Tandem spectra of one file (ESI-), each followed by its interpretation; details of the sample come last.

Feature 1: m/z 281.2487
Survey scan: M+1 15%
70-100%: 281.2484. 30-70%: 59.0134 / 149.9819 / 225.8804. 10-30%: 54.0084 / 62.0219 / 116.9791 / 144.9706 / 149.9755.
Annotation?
Ion formula probably C18H33O2-. Much of the strong signal is not assigned to this ion. Observed at 18.1 min. CE 35.

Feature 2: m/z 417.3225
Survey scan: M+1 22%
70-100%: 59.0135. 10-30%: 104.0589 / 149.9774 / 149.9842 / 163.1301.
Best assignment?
Ion formula probably C23H45O6-. Observed at 20.3 min. CE 35.

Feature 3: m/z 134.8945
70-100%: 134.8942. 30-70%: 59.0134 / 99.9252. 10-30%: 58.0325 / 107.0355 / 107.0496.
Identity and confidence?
Unknown. The spectrum may be mixed. Observed at 20.5 min. CE 35.

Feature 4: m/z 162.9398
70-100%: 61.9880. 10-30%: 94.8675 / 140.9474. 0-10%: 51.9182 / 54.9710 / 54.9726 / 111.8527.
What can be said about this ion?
Reads as inorganic or metal-containing ion. Observed at 21.5 min. CE 35.

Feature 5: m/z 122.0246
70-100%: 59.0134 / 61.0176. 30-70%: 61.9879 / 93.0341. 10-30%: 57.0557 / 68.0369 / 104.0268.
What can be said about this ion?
Ion formula probably C6H4NO2-. This spectrum alone may not be enough to confirm it. Observed at 22.9 min. CE 35.

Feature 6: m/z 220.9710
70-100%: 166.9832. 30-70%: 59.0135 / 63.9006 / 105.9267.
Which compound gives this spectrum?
Reads as inorganic or metal-containing ion. Observed at 22.9 min. CE 35.

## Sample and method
Organism: Vibrio cholerae
MS platform: Thermo Fusion Orbitrap
Method: hilic neg
Strain: N16961 background
Material: bacterial cells
Sample: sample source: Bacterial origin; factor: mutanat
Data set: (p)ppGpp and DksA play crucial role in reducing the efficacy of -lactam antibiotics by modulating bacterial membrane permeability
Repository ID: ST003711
